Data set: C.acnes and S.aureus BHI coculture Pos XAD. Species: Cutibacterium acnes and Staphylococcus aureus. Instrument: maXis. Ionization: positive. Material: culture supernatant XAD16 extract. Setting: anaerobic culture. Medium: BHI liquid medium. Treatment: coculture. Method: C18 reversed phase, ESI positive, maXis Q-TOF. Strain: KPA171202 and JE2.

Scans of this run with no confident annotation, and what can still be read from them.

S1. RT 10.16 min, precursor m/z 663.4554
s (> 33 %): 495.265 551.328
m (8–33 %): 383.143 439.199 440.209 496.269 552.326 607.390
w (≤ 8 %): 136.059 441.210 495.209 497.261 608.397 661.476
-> Likely Tris(2,4-di-tert-butylphenyl)phosphate, CC(C)(C)c1ccc(OP(=O)(Oc2ccc(C(C)(C)C)cc2C(C)(C)C)Oc2ccc(C(C)(C)C)cc2C(C)(C)C)c(C(C)(C)C)c1 (C42H63O4P, [M+H]+). Class: Organic phosphoric acids and derivatives.
Candidates for C42H63O4P [M+H]+, with the chance of each: Tris(2,4-di-tert-butylphenyl)phosphate, CC(C)(C)c1ccc(OP(=O)(Oc2ccc(C(C)(C)C)cc2C(C)(C)C)Oc2ccc(C(C)(C)C)cc2C(C)(C)C)c(C(C)(C)C)c1 (0.82) | other (0.18)
Fragment ions: 439.199 C26H32O4P+ | 495.265 C30H40O4P+ | 551.328 C34H48O4P+ | 607.390 C38H56O4P+ (C4H8 lost)

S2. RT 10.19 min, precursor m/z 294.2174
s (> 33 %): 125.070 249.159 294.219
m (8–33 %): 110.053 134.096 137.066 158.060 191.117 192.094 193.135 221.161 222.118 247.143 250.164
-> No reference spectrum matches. Formula candidates: C16H28N3O2+, score 0.13. Losses from the precursor: C2H7N to 249.159. Small ions: 134.096 C9H12N+.

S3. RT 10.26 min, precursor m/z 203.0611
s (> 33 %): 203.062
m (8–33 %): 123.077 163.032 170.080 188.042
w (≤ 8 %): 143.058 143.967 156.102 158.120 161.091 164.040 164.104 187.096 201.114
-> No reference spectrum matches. No formula scored well.

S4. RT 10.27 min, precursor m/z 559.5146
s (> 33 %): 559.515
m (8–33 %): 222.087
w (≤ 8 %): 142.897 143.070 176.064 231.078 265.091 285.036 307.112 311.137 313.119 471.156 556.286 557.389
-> Ion formula probably C34H68N2NaO2+. Another ion of the same compound would help confirm this.

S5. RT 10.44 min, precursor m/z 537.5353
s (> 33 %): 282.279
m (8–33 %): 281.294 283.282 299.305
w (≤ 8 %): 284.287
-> Tentatively N-[2-(hexadecanoylamino)ethyl]hexadecanamide, CCCCCCCCCCCCCCCC(=O)NCCNC(=O)CCCCCCCCCCCCCCC or a related isomer (C34H68N2O2, [M+H]+). Class: Fatty Acyls.
Candidates for C34H68N2O2 [M+H]+, with the chance of each: N-[2-(hexadecanoylamino)ethyl]hexadecanamide, CCCCCCCCCCCCCCCC(=O)NCCNC(=O)CCCCCCCCCCCCCCC (0.68) | other (0.32)
Fragment ions: 281.294 C18H37N2+ | 282.279 C18H36NO+ | 299.305 C18H39N2O+

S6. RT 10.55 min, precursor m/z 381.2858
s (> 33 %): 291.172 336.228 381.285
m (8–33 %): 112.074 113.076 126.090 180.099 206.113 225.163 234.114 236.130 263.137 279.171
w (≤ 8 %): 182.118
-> Ion C20H37N4O3+, likely [M+H]+ of C20H36N4O3; structure open.
Candidates for C20H36N4O3 [M+H]+, with the chance of each: CCCCN1C(=O)C(CC(=O)NCCCN(C)C)CC(C(=O)N(C)C)=C1C (0.11) | other (0.89)
Fragment ions: 112.074 C6H10NO+ | 126.090 C7H12NO+ | 180.099 C8H12N4O+• | 206.113 C10H14N4O+• | 225.163 C17H21+ | 336.228 C18H30N3O3+ (C2H7N lost) | 381.285 C20H37N4O3+ (precursor)

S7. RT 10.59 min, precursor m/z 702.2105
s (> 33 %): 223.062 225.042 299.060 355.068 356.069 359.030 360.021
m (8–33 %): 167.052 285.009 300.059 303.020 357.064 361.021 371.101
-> Likely siloxane background ion.

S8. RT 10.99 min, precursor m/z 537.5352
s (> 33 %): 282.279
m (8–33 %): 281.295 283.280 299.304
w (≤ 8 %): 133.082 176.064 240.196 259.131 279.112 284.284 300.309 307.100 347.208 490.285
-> Ion formula probably C34H69N2O2+. A better scan would help confirm this.

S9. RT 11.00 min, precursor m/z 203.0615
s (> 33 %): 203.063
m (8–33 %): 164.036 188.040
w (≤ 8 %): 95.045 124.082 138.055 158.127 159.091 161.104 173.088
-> Ion formula probably C11H11N2S+. A better scan would help confirm this.

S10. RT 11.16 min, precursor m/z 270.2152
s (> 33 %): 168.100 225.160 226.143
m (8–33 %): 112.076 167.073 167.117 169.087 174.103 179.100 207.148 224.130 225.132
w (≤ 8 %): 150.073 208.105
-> Ion formula probably C14H28N3O2+. A better scan would help confirm this.

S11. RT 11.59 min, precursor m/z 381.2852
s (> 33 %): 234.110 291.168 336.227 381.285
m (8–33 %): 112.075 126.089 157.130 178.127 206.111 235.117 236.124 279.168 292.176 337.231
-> Ion C20H37N4O3+, likely [M+H]+ of C20H36N4O3; structure open.

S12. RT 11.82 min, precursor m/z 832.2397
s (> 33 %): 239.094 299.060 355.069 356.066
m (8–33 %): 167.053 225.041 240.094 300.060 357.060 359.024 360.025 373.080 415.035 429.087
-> Likely siloxane background ion.

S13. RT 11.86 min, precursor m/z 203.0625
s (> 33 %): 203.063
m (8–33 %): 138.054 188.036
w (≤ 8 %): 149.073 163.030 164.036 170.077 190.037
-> Ion formula probably C11H11N2S+. The call may need more than this one scan.

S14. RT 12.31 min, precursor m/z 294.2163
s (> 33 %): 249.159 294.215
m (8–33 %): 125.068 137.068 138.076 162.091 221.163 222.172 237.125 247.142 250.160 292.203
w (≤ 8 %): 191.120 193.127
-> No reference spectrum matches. No formula scored well. Losses from the precursor: C2H7N to 249.159.

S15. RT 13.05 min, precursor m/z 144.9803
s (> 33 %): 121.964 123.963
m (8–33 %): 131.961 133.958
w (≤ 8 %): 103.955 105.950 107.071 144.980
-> Likely inorganic or metal-containing ion.
